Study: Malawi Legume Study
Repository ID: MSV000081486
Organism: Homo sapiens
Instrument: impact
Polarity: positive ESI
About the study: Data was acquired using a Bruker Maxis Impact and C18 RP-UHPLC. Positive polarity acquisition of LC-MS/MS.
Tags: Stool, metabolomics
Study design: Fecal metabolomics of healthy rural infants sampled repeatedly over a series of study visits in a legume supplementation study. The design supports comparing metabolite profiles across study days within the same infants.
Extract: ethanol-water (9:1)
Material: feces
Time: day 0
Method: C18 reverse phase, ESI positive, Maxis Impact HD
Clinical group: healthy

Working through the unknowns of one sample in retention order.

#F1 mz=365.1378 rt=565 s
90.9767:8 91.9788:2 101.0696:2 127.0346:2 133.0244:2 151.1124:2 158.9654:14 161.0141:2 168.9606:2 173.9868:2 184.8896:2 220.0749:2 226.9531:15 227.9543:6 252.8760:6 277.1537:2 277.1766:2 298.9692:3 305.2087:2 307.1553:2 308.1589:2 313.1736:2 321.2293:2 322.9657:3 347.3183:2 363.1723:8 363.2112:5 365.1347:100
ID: Tentative composition C20H22NaO5+. A better scan would help confirm this.

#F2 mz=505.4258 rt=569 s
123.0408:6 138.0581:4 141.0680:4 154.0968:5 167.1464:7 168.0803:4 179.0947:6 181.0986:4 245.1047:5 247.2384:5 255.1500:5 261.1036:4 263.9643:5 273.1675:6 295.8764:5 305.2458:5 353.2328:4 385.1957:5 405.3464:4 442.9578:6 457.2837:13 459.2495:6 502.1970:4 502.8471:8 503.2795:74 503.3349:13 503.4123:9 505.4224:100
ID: Tentative composition C30H58NaO4+. Another ion of the same compound would help confirm this.

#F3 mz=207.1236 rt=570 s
83.0580:5 118.9748:7 123.1146:5 124.0885:6 139.0842:6 148.0882:30 149.0774:9 150.0681:9 161.1099:4 162.0840:8 165.1124:35[C8H13N4+] 166.0970:47[C8H12N3O+] 188.1230:6 207.1239:100[precursor]
ID: Ion formula C10H15N4O+; adduct and structure open. A better scan would help confirm this. Confidence 0.98.

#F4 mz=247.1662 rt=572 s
80.9491:9 124.0866:100[C6H10N3+] 125.0919:17 148.0854:3 163.0961:3 165.0921:4 166.0816:3 190.1037:4 205.1104:4 206.1371:4 208.0955:3 213.9885:4 219.8627:6 229.2375:3 247.1652:14[precursor]
ID: Tentative composition C12H19N6+. A better scan would help confirm this. Confidence 0.80.

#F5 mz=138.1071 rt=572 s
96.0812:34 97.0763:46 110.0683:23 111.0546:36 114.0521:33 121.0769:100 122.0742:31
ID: No confident formula. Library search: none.

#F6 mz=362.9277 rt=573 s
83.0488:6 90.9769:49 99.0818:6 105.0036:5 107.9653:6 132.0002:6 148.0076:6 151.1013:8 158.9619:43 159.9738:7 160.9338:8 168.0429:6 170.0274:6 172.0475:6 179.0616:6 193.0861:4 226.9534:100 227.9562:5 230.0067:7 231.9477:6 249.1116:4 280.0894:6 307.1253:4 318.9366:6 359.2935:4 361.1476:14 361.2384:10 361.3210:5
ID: Reads as inorganic or metal-containing ion. Confidence 0.80.

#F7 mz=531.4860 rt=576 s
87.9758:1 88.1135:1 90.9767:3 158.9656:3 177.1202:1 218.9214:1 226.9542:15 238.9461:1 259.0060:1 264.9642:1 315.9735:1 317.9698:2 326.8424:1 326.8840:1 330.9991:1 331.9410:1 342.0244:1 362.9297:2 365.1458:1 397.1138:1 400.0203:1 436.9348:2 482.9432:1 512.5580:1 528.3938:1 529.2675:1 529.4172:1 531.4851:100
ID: Ion formula C32H64N2NaO2+; adduct and structure open. Another ion of the same compound would help confirm this.

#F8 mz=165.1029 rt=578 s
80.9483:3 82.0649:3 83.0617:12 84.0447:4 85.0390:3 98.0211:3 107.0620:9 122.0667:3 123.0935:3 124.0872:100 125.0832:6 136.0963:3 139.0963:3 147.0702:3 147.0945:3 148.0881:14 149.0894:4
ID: Ranked ion formulas (unconfirmed): C9H13N2O+ (41% of fragment height). If right, neutral C9H12N2O, [M+H]+. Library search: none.

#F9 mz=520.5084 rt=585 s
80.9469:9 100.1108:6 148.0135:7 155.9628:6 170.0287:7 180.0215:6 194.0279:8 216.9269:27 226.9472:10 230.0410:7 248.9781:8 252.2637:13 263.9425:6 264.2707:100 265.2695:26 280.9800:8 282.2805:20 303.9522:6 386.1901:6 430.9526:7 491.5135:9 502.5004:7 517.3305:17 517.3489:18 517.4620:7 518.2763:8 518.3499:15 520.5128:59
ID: Ion formula C34H66NO2+; adduct and structure open.

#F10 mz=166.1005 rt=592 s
81.0419:5 83.0581:2 84.0446:4[C4H6NO+] 106.9086:1 124.0866:64[C6H10N3+] 125.0771:7 132.1481:2 148.0870:5[C8H10N3+] 149.0742:2 151.0146:1 164.0039:1 166.0980:100[precursor]
ID: Likely formula C8H11N3O ([M+H]+, ion C8H12N3O+). Confidence 0.81.
Ranked candidates for C8H11N3O [M+H]+: 8% CC(=O)Nc1ccc(C)c(N)n1 (in silico); 8% N-(2,4-diaminophenyl)acetamide, CC(=O)Nc1ccc(N)cc1N; 4% CC(=O)Nc1nc(N)ccc1C (in silico); 4% CC(=O)Nc1cc(C)cc(N)n1 (in silico); 76% not listed

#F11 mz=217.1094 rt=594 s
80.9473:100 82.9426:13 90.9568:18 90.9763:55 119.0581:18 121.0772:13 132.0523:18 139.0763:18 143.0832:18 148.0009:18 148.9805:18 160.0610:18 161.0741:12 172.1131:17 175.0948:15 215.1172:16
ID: Reads as inorganic or metal-containing ion. A better scan would help confirm this. Confidence 0.54.

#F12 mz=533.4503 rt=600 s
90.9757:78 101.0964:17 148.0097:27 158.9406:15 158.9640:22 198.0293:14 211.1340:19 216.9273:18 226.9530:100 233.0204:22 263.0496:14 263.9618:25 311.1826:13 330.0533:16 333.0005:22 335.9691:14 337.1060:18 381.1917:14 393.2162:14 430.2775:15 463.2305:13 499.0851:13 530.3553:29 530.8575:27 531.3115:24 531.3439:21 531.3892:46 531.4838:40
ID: Tentative composition C32H62NaO4+. Another ion of the same compound would help confirm this. Some main peaks are unassigned, so the spectrum may be mixed.

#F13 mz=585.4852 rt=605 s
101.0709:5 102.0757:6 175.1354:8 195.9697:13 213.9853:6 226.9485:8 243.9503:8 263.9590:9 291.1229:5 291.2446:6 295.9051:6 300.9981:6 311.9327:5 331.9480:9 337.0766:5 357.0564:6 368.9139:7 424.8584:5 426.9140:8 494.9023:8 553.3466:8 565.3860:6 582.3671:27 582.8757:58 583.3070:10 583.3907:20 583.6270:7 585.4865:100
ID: Tentative composition C36H66NaO4+. A better scan would help confirm this. Some main peaks are unassigned, so the spectrum may be mixed.

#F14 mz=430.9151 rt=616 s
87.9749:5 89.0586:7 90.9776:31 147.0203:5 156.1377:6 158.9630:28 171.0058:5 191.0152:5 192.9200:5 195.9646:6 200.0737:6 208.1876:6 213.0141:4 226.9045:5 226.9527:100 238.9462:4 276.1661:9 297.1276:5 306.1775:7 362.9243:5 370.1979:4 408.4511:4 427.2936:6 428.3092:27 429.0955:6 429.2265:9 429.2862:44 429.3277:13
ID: Reads as inorganic or metal-containing ion. A better scan would help confirm this. Confidence 0.60.

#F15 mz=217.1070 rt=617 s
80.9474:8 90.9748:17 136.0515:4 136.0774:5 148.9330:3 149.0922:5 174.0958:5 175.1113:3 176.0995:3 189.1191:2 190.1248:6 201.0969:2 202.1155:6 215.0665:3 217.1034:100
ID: Reads as inorganic or metal-containing ion. A better scan would help confirm this. Confidence 0.73.

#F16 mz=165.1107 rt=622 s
107.0606:4[C6H7N2+] 108.0057:4 123.0917:3 124.0875:100[C6H10N3+] 125.0559:4 125.0768:6 125.1125:4 126.0791:4 137.0965:5 148.0862:8[C8H10N3+]
ID: Tentative composition C8H13N4+. Confidence 0.89.

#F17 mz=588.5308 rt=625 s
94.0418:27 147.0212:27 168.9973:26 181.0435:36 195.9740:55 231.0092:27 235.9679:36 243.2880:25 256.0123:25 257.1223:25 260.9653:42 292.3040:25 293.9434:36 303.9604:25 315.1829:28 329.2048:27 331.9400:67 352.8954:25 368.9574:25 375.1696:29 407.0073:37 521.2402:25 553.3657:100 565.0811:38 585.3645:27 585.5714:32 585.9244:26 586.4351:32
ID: Tentative composition C38H70NO3+. A better scan would help confirm this.

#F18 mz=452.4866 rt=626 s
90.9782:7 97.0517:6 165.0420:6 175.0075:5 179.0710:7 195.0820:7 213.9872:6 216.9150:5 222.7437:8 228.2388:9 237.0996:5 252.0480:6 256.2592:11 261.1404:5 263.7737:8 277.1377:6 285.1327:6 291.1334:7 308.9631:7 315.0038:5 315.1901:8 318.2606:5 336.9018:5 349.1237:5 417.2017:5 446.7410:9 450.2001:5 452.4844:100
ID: Tentative composition C30H62NO+. A better scan would help confirm this.
